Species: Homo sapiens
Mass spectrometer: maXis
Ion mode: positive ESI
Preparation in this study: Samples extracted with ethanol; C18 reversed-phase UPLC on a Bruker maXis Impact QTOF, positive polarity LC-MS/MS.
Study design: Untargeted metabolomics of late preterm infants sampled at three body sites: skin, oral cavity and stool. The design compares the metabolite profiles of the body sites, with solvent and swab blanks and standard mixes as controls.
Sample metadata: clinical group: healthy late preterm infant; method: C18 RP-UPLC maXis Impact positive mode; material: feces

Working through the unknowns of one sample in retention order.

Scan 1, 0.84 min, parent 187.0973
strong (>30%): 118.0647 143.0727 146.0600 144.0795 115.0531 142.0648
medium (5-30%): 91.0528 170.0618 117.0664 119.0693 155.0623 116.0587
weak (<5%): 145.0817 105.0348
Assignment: Best ion formula, uncertain: C9H15O4+. Another ion of the same compound would help confirm this. Some main peaks are unassigned, so the spectrum may be mixed.

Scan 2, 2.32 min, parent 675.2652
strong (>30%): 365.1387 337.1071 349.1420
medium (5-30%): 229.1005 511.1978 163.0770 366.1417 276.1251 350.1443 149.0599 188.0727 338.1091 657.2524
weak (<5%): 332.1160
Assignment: Formula candidates: C29H43N2O16+ (100% of fragment height). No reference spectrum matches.

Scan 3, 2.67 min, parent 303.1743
strong (>30%): 183.1150 [C9H15N2O2+] 121.0654 [C8H9O+] 303.1748 [precursor]
medium (5-30%): 97.0760 [C5H9N2+] 122.0691 103.0538 [C8H7+] 184.1184 217.1375
weak (<5%): 91.0553 [C7H7+] 93.0695 [C7H9+] 167.1187 [C9H15N2O+] 185.1313 124.0891 87.0438 [C4H7O2+]
Assignment: Ion C17H23N2O3+, likely [M+H]+ of C17H22N2O3; structure open. (p = 0.75)

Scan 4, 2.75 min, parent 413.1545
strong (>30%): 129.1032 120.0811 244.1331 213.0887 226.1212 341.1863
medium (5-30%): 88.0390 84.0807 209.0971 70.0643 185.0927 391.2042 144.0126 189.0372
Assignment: Fragments with one fitting formula: 88.0390 C3H6NO2+, 84.0807 C5H10N+, 70.0643 C4H8N+. Possible markers: 84.0807 (lysine or pipecolate immonium), 70.0643 (proline immonium). Formula candidates: C22H25N2O4S+ (92% of fragment height). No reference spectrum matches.

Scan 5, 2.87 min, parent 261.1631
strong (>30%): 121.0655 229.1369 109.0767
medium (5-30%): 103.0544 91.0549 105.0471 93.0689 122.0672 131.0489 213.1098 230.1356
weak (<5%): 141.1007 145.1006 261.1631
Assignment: Mass differences fit CH4O to 229.1369. Fragments with one fitting formula: 109.0767 C6H9N2+, 91.0549 C7H7+. Formula candidates: C12H25N2O2S+ (79% of fragment height). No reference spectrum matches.

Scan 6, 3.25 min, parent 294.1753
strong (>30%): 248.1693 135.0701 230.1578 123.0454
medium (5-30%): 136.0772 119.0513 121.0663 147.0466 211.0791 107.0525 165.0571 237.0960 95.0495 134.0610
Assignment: Mass differences fit CH2O2 to 248.1693, CH2O2 + H2O to 230.1578. Formula: undetermined. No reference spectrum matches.

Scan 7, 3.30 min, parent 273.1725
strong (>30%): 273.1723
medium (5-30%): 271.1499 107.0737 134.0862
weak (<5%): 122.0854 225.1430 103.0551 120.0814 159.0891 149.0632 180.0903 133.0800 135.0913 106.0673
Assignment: Fragments with one fitting formula: 120.0814 C8H10N+. Possible markers: 120.0814 (phenylalanine immonium). Formula: undetermined. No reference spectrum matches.

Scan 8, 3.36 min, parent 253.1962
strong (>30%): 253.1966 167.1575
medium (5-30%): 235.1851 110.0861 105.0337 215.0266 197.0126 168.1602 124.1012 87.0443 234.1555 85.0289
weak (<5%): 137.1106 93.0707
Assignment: Mass differences fit H2O to 235.1851. Fragments with one fitting formula: 93.0707 C7H9+. Formula: undetermined. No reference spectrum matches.

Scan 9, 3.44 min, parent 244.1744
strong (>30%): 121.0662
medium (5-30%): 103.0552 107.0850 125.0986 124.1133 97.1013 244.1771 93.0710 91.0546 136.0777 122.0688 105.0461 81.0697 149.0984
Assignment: Formula candidates: C13H26NOS+ (74% of fragment height). Top candidate: [M+H]+ of C13H25NOS. Assuming C13H26NOS+: fragment formulas: 149.0984 C7H17OS+, 124.1133 C8H14N+, 121.0662 C8H9O+, 107.0850 C8H11+, 103.0552 C8H7+, 97.1013 C7H13+, 93.0710 C7H9+, 91.0546 C7H7+, 81.0697 C6H9+. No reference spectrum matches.

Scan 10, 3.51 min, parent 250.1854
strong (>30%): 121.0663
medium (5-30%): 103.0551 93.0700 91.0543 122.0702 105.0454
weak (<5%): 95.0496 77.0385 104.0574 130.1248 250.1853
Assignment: Formula candidates: C12H28NO2S+ (79% of fragment height). Assuming C12H28NO2S+: fragments: 93.0700 C7H9+, 91.0543 C7H7+. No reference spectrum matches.

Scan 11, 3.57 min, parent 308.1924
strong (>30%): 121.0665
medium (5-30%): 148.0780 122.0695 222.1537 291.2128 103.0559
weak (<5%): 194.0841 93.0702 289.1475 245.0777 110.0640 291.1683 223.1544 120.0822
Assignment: Formula candidates: C14H30NO4S+ (59% of fragment height). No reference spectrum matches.

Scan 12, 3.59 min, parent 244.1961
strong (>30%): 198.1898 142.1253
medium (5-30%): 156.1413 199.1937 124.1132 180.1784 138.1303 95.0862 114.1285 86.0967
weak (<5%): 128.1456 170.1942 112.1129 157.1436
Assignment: Mass differences fit CH2O2 to 198.1898. Formula: undetermined. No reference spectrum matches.

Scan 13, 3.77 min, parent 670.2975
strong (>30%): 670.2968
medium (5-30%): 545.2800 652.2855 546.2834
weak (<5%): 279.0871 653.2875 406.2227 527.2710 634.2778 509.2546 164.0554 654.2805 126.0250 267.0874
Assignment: Mass differences fit H2O to 652.2855, 2 H2O to 634.2778. Formula candidates: C37H46ClFNO7+ (97% of fragment height); C35H42F2N3O8+ (97% of fragment height). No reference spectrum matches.

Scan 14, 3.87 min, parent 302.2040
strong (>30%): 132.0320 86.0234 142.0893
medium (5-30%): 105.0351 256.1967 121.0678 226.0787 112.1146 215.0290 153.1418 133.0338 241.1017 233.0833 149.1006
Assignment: Mass differences fit CH2O2 to 256.1967. Fragments with one fitting formula: 86.0234 C3H4NO2+. Formula: undetermined. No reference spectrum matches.

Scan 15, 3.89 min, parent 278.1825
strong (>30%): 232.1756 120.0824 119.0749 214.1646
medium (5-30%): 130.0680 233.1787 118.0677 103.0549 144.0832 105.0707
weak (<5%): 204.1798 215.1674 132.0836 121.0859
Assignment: Mass differences fit CH2O2 to 232.1756, CH2O2 + H2O to 214.1646. Formula candidates: C13H28NO3S+ (89% of fragment height). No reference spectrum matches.

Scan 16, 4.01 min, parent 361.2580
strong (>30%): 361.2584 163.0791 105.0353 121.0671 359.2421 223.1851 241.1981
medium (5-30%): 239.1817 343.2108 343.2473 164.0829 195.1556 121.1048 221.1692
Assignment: Mass differences fit H2O to 343.2473. Formula: undetermined. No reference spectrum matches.

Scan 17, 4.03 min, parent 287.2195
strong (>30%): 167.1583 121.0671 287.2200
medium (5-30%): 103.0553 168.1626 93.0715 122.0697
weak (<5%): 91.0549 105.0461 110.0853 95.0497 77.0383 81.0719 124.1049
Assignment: Formula: undetermined. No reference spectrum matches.

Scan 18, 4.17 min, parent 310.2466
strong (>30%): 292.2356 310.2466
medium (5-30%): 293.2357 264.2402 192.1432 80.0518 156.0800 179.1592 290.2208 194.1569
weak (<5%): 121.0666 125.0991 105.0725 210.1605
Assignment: Mass differences fit H2O to 292.2356, CH2O2 to 264.2402. Formula: undetermined. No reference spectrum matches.

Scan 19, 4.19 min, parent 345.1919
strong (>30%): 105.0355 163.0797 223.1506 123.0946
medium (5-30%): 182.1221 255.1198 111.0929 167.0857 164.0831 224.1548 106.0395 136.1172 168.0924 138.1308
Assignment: Fragments with one fitting formula: 111.0929 C6H11N2+. Formula: undetermined. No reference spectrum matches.

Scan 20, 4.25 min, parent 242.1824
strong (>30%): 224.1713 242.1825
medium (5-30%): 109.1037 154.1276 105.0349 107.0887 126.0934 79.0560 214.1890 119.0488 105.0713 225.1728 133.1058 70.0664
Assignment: Mass differences fit H2O to 224.1713. Formula: undetermined. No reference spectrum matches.

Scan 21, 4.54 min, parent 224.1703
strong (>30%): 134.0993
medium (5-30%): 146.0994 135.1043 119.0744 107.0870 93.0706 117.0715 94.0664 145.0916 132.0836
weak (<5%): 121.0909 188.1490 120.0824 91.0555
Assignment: Formula: undetermined. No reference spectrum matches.

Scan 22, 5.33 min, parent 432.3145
strong (>30%): 414.3045 [C26H40NO3+ (loss of H2O)] 201.1658 [C15H21+] 339.2706 [C24H35O+ (loss of C2H7NO3)] 321.2616 [C24H33+] 161.1336 [C12H17+] 215.1815 [C16H23+] 158.0817 [C7H12NO3+] 159.1191 [C12H15+] 135.1172 [C10H15+] 147.1186 [C11H15+] 133.1021 [C10H13+] 413.3053 175.1485 [C13H19+] 213.1659 [C16H21+]
Assignment: Ion formula C26H42NO4+; adduct and structure open. This scan alone may not settle the call. (p = 0.98)

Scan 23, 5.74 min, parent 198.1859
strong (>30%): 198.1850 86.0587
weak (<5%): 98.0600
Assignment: Ion formula C12H24NO+; adduct and structure open. This scan alone may not settle the call.

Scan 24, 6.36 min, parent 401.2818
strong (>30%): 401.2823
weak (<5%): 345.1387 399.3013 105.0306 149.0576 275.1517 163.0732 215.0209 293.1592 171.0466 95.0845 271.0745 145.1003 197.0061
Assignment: Best ion formula, uncertain: C24H37N2O3+. Another ion of the same compound would help confirm this.

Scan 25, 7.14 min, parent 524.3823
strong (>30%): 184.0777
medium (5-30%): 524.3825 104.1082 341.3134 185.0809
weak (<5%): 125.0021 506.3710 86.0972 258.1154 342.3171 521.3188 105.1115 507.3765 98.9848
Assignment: Fragments with one fitting formula: 104.1082 C5H14NO+. Possible markers: 104.1082 (choline). Formula candidates: C30H54NO4S+ (84% of fragment height). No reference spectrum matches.

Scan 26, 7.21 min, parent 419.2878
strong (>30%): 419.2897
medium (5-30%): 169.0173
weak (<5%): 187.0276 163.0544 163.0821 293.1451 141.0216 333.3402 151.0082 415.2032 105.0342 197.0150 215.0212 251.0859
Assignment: Formula: undetermined. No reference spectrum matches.

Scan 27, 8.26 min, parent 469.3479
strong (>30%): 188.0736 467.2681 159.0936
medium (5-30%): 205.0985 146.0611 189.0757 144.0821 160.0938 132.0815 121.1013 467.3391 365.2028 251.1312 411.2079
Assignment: Ion formula C29H45N2O3+; adduct and structure open. This scan alone may not settle the call. Some main peaks are unassigned, so the spectrum may be mixed.

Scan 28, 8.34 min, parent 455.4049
strong (>30%): 455.4058 [precursor]
medium (5-30%): 335.3459 [C22H43N2+] 336.3513 121.0658 [C8H9O+]
weak (<5%): 453.3343 140.0681 452.5236 149.0627 122.0688 389.2383 133.1013
Assignment: Best ion formula, uncertain: C30H51N2O+. (p = 0.65)

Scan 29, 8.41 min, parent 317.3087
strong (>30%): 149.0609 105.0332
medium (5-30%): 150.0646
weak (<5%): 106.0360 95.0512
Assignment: Best ion formula, uncertain: C19H41O3+.
